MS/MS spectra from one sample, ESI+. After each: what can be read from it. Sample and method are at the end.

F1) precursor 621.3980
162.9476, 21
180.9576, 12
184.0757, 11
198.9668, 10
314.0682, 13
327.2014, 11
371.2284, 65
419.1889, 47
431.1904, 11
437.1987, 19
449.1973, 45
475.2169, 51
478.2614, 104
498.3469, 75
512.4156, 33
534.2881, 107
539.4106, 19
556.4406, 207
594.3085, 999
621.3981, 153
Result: Ion formula probably C30H62KO10+. Another ion of the same compound would help confirm this. Some main peaks are unassigned, so the spectrum may be mixed. Elutes at 1.6 min.

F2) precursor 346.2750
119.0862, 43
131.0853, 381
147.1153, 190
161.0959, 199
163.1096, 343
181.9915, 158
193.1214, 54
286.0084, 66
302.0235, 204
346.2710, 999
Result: By mass alone: 131.0853 C10H11+, 119.0862 C9H11+. No confident formula. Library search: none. Elutes at 1.6 min.

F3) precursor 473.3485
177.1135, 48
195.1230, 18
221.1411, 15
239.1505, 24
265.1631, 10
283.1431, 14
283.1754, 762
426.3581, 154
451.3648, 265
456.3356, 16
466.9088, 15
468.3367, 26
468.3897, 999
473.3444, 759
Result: Ion formula probably C24H50NaO7+. Elutes at 1.7 min.

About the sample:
Organism or sample type: Mus musculus
Run details: method: QTOF positive mode; material: plasma; treatment: Mediterranean diet (maternal); time: 10.1 months of age
Dataset: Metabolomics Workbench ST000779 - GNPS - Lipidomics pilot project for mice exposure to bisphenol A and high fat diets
Keywords: Metabolomics Workbench, ST000779, MS analysis
Repository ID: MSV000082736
